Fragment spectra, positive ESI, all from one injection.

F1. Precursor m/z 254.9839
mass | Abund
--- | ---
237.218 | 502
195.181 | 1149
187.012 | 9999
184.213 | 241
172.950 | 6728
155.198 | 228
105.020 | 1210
Probably not a sample metabolite as such: salt cluster ion, C5H7O6Na4+. A better scan would help confirm this. Confidence 0.95. Elutes at 1950 s.

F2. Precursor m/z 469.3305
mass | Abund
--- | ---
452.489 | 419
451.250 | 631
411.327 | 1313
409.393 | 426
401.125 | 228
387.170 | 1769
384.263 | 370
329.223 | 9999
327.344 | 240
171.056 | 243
Best ion formula, uncertain: C28H46NaO4+. A better scan would help confirm this. Much of the strong signal is not assigned to this ion. Elutes at 1971 s.

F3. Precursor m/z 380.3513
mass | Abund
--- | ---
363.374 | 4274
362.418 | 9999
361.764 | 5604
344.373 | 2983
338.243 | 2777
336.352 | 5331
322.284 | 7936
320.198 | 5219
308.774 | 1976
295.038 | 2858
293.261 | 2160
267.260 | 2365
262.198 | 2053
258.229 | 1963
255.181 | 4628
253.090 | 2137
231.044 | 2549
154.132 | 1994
Best ion formula, uncertain: C22H47NNaO2+. This ion alone may not settle the call. Much of the strong signal is not assigned to this ion. Elutes at 1971 s.

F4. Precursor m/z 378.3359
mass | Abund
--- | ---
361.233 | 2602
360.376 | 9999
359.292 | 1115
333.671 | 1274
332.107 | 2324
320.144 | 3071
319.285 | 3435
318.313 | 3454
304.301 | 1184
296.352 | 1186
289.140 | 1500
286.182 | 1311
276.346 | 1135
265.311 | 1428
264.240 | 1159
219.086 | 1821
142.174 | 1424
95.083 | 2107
The ion is C22H45NNaO2+. This ion alone may not settle the call. Much of the strong signal is not assigned to this ion. Elutes at 1980 s.

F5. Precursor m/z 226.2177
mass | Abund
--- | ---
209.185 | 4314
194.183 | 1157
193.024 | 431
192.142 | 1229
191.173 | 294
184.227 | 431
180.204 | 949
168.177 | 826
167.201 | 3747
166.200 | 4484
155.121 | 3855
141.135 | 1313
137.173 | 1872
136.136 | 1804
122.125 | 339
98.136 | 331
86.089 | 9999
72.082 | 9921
Best ion formula, uncertain: C14H28NO+. A better scan would help confirm this. Much of the strong signal is not assigned to this ion. Elutes at 1988 s.

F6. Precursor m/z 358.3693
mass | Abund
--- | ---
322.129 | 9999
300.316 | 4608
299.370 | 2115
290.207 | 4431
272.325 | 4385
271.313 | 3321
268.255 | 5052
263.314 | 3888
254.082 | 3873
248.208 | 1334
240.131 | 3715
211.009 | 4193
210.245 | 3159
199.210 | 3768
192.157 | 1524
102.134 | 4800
Best ion formula, uncertain: C22H48NO2+. Elutes at 1997 s.

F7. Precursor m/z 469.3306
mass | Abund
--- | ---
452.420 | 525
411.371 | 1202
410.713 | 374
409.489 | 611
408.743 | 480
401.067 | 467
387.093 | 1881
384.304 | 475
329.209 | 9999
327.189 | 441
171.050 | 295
Best ion formula, uncertain: C28H46NaO4+. A better scan would help confirm this. Elutes at 2000 s.

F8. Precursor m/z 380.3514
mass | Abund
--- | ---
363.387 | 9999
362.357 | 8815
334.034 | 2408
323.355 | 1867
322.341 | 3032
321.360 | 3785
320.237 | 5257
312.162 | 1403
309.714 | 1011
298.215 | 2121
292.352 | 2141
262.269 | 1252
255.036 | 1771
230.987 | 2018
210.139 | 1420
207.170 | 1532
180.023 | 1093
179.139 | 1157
Best ion formula, uncertain: C22H47NNaO2+. This ion alone may not settle the call. Much of the strong signal is not assigned to this ion. Elutes at 2001 s.

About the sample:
Species: Homo sapiens
Acquired on: LTQ Orbitrap Velos
Study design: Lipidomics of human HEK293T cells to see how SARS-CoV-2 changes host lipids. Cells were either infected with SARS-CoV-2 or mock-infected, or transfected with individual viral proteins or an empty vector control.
Treatment: viral protein NSP13 plasmid
Time: 48 h
Material: cells
Strain: HEK293T
Project: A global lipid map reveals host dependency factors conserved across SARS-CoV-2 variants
